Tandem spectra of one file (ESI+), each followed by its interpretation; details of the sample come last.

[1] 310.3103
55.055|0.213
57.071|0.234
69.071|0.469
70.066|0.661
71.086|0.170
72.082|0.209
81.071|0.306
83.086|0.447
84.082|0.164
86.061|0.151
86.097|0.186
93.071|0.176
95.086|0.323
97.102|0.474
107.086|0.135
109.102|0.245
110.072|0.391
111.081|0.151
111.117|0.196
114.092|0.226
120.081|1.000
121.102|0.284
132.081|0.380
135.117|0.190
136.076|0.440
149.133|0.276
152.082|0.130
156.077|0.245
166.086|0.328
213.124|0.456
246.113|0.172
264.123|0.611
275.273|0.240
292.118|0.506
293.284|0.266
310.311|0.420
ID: Best ion formula, uncertain: C20H40NO+. Elutes at 2.2 min. Collision energy 35.
Peaks:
310.311 = C20H40NO+ precursor
149.133 = C11H17+
135.117 = C10H15+
121.102 = C9H13+
114.092 = C6H12NO+
111.117 = C8H15+
111.081 = C7H11O+
109.102 = C8H13+
107.086 = C8H11+
97.102 = C7H13+
95.086 = C7H11+
93.071 = C7H9+
86.097 = C5H12N+
86.061 = C4H8NO+
84.082 = C5H10N+
83.086 = C6H11+
81.071 = C6H9+
72.082 = C4H10N+
71.086 = C5H11+
70.066 = C4H8N+
69.071 = C5H9+
57.071 = C4H9+
55.055 = C4H7+

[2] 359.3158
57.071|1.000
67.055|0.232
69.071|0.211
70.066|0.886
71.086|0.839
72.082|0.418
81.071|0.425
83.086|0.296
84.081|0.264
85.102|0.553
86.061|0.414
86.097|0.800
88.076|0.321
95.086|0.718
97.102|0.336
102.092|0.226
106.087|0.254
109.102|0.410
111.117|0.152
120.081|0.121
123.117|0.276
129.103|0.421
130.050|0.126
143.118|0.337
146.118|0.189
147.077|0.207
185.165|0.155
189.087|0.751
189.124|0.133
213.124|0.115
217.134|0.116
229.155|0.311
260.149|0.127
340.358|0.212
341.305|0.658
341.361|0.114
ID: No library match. Formula: undetermined. Neutral losses: H2O to 341.305. Fragments with one fitting formula: 147.077 C5H11N2O3+, 146.118 C7H16NO2+, 143.118 C7H15N2O+, 130.050 C5H8NO3+, 129.103 C6H13N2O+, 123.117 C9H15+, 120.081 C8H10N+, 111.117 C8H15+, 109.102 C8H13+, 106.087 C4H12NO2+, 102.092 C5H12NO+, 97.102 C7H13+, 95.086 C7H11+, 88.076 C4H10NO+, 86.097 C5H12N+, 86.061 C4H8NO+, 85.102 C6H13+, 84.081 C5H10N+, 83.086 C6H11+, 81.071 C6H9+, 72.082 C4H10N+, 71.086 C5H11+, 70.066 C4H8N+, 69.071 C5H9+, 67.055 C5H7+. Commonly read as 86.097 (leucine or isoleucine immonium), 84.081 (lysine or pipecolate immonium), 70.066 (proline immonium), though other structures fit. The spectrum may be mixed. Elutes at 2.3 min. Collision energy 35.

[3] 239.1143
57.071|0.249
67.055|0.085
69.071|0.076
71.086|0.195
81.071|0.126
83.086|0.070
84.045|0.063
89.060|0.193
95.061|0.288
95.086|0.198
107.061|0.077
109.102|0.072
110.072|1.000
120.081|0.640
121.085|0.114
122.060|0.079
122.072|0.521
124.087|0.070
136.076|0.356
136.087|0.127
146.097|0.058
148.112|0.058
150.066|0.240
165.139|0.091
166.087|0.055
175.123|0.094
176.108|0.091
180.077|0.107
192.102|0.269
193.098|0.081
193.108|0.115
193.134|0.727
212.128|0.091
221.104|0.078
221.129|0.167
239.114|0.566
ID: Best ion formula, uncertain: C10H15N4O3+. The spectrum may be mixed. Elutes at 2.3 min. Collision energy 35.
Peaks:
239.114 = C10H15N4O3+ precursor
221.104 = C10H13N4O2+ loss of H2O
192.102 = C9H12N4O+•
180.077 = C8H10N3O2+ loss of C2H5NO
166.087 = C9H12NO2+ loss of CH3N3O
150.066 = C7H8N3O+ loss of C3H7NO2
136.087 = C7H10N3+
136.076 = C8H10NO+
124.087 = C6H10N3+
122.072 = C6H8N3+
122.060 = C7H8NO+
120.081 = C8H10N+
110.072 = C5H8N3+
109.102 = C8H13+
107.061 = C6H7N2+
95.086 = C7H11+
95.061 = C5H7N2+
89.060 = C4H9O2+
84.045 = C4H6NO+
83.086 = C6H11+
81.071 = C6H9+
71.086 = C5H11+
69.071 = C5H9+
67.055 = C5H7+
57.071 = C4H9+

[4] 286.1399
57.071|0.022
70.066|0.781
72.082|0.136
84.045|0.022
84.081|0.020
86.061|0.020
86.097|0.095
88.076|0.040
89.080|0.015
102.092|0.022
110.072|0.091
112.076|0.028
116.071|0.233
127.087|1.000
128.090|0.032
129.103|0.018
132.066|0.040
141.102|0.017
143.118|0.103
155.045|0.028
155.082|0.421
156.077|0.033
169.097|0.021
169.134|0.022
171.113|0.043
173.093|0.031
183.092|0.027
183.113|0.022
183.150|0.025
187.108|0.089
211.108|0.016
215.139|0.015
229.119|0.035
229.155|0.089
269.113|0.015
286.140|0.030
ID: Tentatively Glycyl-prolyl-hydroxyproline, NCC(=O)N1CCCC1C(=O)N1CC(O)CC1C(=O)O or a related isomer (C12H19N3O5, [M+H]+). Class: Carboxylic acids and derivatives. Elutes at 2.3 min. Collision energy 35.
Peaks:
286.140 = C12H20N3O5+ precursor
187.108 = C8H15N2O3+ loss of C4H5NO2
171.113 = C8H15N2O2+
155.082 = C7H11N2O2+
143.118 = C7H15N2O+
127.087 = C6H11N2O+
116.071 = C5H10NO2+
110.072 = C5H8N3+
88.076 = C4H10NO+
86.097 = C5H12N+
72.082 = C4H10N+
70.066 = C4H8N+
Chance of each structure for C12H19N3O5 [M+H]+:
Glycyl-prolyl-hydroxyproline, NCC(=O)N1CCCC1C(=O)N1CC(O)CC1C(=O)O 0.44
Gly-Pro-Hyp, NCC(=O)N1CCCC1C(=O)N1CCC(O)C1C(=O)O 0.03
something else 0.53

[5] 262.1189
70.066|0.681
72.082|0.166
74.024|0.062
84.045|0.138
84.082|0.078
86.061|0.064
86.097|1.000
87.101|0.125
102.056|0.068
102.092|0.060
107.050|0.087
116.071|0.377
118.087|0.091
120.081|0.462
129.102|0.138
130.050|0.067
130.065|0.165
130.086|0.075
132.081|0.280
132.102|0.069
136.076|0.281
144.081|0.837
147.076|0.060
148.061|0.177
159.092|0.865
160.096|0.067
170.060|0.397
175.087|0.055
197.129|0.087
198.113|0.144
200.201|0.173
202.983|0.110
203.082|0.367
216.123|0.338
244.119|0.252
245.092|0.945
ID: Likely Trp-gly, NC(Cc1c[nH]c2ccccc12)C(=O)NCC(=O)O or a close isomer (C13H15N3O3, [M+H]+). Class: Carboxylic acids and derivatives. Elutes at 2.4 min. Collision energy 35.
Peaks:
245.092 = C13H13N2O3+ loss of NH3
203.082 = C11H11N2O2+ loss of C2H5NO
175.087 = C10H11N2O+ loss of C3H5NO2
170.060 = C11H8NO+ loss of C2H8N2O2
159.092 = C10H11N2+
147.076 = C5H11N2O3+
144.081 = C10H10N+
136.076 = C8H10NO+
132.081 = C9H10N+
130.086 = C6H12NO2+
130.065 = C9H8N+
130.050 = C5H8NO3+
120.081 = C8H10N+
118.087 = C5H12NO2+
116.071 = C5H10NO2+
107.050 = C7H7O+
102.092 = C5H12NO+
102.056 = C4H8NO2+
86.097 = C5H12N+
86.061 = C4H8NO+
84.082 = C5H10N+
84.045 = C4H6NO+
74.024 = C2H4NO2+
72.082 = C4H10N+
70.066 = C4H8N+
Chance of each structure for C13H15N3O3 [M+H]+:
Trp-gly, NC(Cc1c[nH]c2ccccc12)C(=O)NCC(=O)O 0.37
something else 0.63

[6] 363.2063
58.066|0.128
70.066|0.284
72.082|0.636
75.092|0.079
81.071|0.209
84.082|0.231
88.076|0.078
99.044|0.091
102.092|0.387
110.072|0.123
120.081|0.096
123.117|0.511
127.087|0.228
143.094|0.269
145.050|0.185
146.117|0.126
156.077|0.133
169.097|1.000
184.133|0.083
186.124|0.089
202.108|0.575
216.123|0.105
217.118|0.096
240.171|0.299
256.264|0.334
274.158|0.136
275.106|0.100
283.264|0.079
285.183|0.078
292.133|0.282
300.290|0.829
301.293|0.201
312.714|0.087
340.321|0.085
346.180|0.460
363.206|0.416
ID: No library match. Formula: undetermined. Neutral losses: NH3 to 346.180. Fragments with one fitting formula: 169.097 C8H13N2O2+, 156.077 C6H10N3O2+, 127.087 C6H11N2O+, 123.117 C9H15+, 120.081 C8H10N+, 110.072 C5H8N3+, 102.092 C5H12NO+, 99.044 C5H7O2+, 88.076 C4H10NO+, 84.082 C5H10N+, 81.071 C6H9+, 75.092 C3H11N2+, 72.082 C4H10N+, 70.066 C4H8N+, 58.066 C3H8N+. Commonly read as 84.082 (lysine or pipecolate immonium), 70.066 (proline immonium), though other structures fit. The spectrum may be mixed. Elutes at 2.4 min. Collision energy 35.

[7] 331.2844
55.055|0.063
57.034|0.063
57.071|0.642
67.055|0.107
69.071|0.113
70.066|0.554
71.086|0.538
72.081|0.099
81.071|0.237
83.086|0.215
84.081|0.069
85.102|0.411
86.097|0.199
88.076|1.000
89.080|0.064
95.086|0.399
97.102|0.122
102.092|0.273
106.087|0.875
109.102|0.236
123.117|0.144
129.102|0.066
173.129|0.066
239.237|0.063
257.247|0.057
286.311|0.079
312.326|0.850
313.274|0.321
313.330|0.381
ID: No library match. Formula: undetermined. Neutral losses: H2O to 313.274. Fragments with one fitting formula: 129.102 C6H13N2O+, 123.117 C9H15+, 109.102 C8H13+, 106.087 C4H12NO2+, 102.092 C5H12NO+, 97.102 C7H13+, 95.086 C7H11+, 88.076 C4H10NO+, 86.097 C5H12N+, 85.102 C6H13+, 84.081 C5H10N+, 83.086 C6H11+, 81.071 C6H9+, 72.081 C4H10N+, 71.086 C5H11+, 70.066 C4H8N+, 69.071 C5H9+, 67.055 C5H7+. Commonly read as 86.097 (leucine or isoleucine immonium), 70.066 (proline immonium), though other structures fit. Elutes at 2.4 min. Collision energy 35.

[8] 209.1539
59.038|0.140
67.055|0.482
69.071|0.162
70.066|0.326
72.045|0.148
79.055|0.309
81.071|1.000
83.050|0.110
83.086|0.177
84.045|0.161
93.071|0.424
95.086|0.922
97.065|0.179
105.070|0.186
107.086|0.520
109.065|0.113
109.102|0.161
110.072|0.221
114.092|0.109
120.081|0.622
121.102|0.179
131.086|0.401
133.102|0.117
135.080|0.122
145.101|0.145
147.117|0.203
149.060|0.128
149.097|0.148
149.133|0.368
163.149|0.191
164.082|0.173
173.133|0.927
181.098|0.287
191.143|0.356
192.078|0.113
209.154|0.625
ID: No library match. Formula: undetermined. Neutral losses: H2O to 191.143, 2 H2O to 173.133, CH2O2 to 163.149, C2H4O2 to 149.133. Fragments with one fitting formula: 163.149 C12H19+, 149.133 C11H17+, 149.097 C10H13O+, 147.117 C11H15+, 133.102 C10H13+, 121.102 C9H13+, 109.102 C8H13+, 109.065 C7H9O+, 107.086 C8H11+, 105.070 C8H9+, 97.065 C6H9O+, 95.086 C7H11+, 93.071 C7H9+, 83.086 C6H11+, 83.050 C5H7O+, 81.071 C6H9+, 79.055 C6H7+, 67.055 C5H7+. Elutes at 2.4 min. Collision energy 35.

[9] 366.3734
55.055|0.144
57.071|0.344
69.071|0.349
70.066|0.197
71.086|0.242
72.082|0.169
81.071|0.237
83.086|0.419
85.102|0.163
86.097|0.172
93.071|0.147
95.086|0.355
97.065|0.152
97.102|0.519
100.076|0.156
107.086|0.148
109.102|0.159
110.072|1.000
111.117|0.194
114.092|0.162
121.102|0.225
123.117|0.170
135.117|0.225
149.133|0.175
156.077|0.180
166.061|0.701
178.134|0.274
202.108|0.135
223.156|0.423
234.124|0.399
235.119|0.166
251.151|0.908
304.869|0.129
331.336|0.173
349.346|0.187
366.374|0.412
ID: Best ion formula, uncertain: C24H48NO+. Elutes at 2.5 min. Collision energy 35.
Peaks:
366.374 = C24H48NO+ precursor
331.336 = C24H43+ loss of H2O + NH3
149.133 = C11H17+
135.117 = C10H15+
123.117 = C9H15+
121.102 = C9H13+
114.092 = C6H12NO+
111.117 = C8H15+
109.102 = C8H13+
107.086 = C8H11+
100.076 = C5H10NO+
97.102 = C7H13+
97.065 = C6H9O+
95.086 = C7H11+
93.071 = C7H9+
86.097 = C5H12N+
85.102 = C6H13+
83.086 = C6H11+
81.071 = C6H9+
72.082 = C4H10N+
71.086 = C5H11+
70.066 = C4H8N+
69.071 = C5H9+
57.071 = C4H9+
55.055 = C4H7+

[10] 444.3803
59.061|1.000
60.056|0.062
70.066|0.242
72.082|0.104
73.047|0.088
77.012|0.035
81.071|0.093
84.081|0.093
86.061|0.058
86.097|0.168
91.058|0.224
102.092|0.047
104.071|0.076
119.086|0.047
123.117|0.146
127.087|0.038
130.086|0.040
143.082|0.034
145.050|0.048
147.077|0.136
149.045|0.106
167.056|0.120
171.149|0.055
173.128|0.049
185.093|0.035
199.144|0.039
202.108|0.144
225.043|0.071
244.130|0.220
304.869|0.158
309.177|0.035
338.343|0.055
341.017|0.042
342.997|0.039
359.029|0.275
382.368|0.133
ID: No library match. Formula: undetermined. Fragments with one fitting formula: 149.045 C5H9O5+, 147.077 C5H11N2O3+, 123.117 C9H15+, 104.071 C4H10NO2+, 86.097 C5H12N+, 86.061 C4H8NO+, 84.081 C5H10N+, 81.071 C6H9+, 72.082 C4H10N+, 70.066 C4H8N+. Commonly read as 86.097 (leucine or isoleucine immonium), 70.066 (proline immonium), though other structures fit. Elutes at 2.6 min. Collision energy 35.

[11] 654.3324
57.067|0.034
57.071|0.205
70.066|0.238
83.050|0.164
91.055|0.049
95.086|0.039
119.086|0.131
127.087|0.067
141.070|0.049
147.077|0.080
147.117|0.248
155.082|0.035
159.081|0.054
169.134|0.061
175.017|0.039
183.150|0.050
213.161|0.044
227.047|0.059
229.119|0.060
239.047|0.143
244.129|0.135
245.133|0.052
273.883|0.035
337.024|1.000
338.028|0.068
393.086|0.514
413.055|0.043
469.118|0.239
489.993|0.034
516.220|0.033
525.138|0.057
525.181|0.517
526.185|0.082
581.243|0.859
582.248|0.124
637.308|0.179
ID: Best ion formula, uncertain: C33H54NO8P2+. Elutes at 2.6 min. Collision energy 35.
Peaks:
637.308 = C33H51O8P2+ loss of NH3
581.243 = C29H43O8P2+ loss of C4H11N
525.181 = C25H35O8P2+
469.118 = C21H27O8P2+
393.086 = C15H23O8P2+
337.024 = C11H15O8P2+
239.047 = C11H12O4P+
227.047 = C10H12O4P+
159.081 = C11H11O+
147.117 = C11H15+
141.070 = C11H9+
119.086 = C9H11+
91.055 = C7H7+
83.050 = C5H7O+
57.071 = C4H9+

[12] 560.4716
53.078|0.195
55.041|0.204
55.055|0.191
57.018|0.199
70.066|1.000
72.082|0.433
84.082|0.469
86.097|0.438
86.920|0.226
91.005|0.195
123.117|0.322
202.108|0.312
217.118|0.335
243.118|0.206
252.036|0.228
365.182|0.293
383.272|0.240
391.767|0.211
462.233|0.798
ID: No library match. Formula: undetermined. Fragments with one fitting formula: 123.117 C9H15+, 86.097 C5H12N+, 84.082 C5H10N+, 72.082 C4H10N+, 70.066 C4H8N+. Commonly read as 86.097 (leucine or isoleucine immonium), 84.082 (lysine or pipecolate immonium), 70.066 (proline immonium), though other structures fit. Elutes at 2.6 min. Collision energy 35.

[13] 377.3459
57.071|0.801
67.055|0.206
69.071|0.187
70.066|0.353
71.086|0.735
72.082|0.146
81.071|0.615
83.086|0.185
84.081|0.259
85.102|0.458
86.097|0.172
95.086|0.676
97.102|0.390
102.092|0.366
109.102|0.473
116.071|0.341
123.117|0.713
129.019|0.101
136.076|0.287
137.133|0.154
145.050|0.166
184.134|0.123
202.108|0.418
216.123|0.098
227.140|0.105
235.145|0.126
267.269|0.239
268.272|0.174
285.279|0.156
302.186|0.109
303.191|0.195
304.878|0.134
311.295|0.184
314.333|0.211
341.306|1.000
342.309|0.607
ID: The ion is C21H46NO4+. The selected precursor is its M+1 isotope peak. Elutes at 2.6 min. Collision energy 35.

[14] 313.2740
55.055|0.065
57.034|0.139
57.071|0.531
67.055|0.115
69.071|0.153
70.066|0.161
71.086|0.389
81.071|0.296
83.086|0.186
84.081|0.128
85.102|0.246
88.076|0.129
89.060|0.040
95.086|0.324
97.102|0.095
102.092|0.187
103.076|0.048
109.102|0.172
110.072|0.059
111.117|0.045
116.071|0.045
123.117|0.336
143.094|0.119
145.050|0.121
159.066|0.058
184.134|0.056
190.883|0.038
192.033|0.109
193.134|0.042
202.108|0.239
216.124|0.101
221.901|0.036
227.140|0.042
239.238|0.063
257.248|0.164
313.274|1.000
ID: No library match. Formula: undetermined. Fragments with one fitting formula: 123.117 C9H15+, 111.117 C8H15+, 110.072 C5H8N3+, 109.102 C8H13+, 103.076 C5H11O2+, 102.092 C5H12NO+, 97.102 C7H13+, 95.086 C7H11+, 89.060 C4H9O2+, 88.076 C4H10NO+, 85.102 C6H13+, 84.081 C5H10N+, 83.086 C6H11+, 81.071 C6H9+, 71.086 C5H11+, 70.066 C4H8N+, 69.071 C5H9+, 67.055 C5H7+. Commonly read as 84.081 (lysine or pipecolate immonium), 70.066 (proline immonium), though other structures fit. Elutes at 2.6 min. Collision energy 35.

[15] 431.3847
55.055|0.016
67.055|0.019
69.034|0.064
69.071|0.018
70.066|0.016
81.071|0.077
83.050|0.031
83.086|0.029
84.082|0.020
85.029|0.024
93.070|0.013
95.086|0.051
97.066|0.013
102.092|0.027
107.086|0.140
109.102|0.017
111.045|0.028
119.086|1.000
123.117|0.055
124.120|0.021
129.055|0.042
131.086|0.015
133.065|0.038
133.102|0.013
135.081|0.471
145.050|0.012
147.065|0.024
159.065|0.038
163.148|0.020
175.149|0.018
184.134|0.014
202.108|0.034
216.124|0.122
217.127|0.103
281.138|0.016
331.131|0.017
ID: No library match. Candidate ion formulas, none certain: C24H51N2O4+ (score 0.79, explains 88%). If C24H51N2O4+: peaks explained: 216.124 C10H18NO4+, 135.081 C9H11O+, 129.055 C6H9O3+, 123.117 C9H15+, 119.086 C9H11+, 107.086 C8H11+, 95.086 C7H11+, 81.071 C6H9+, 69.034 C4H5O+. Elutes at 2.6 min. Collision energy 35.

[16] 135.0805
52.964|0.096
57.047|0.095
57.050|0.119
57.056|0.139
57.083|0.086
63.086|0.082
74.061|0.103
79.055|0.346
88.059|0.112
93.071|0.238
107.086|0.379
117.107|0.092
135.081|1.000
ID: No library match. Formula: undetermined. Neutral losses: CO to 107.086, C2H2O to 93.071. Fragments with one fitting formula: 107.086 C8H11+, 93.071 C7H9+, 79.055 C6H7+. Elutes at 2.7 min. Collision energy 35.

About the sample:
Source: Bacteroides thetaiotaomicron
Mass spectrometer: Thermo Q-Exactive HF
Study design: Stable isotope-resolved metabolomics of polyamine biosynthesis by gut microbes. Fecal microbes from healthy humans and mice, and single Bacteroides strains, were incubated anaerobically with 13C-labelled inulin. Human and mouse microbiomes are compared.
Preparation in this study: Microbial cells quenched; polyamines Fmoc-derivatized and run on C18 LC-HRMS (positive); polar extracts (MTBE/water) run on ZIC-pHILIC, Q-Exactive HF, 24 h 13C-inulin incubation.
Time: 24 h
Method: HILIC-HRMS
Strain: ATCC 29148
Treatment: 13C-labelled inulin tracer
Material: microbial cells
Data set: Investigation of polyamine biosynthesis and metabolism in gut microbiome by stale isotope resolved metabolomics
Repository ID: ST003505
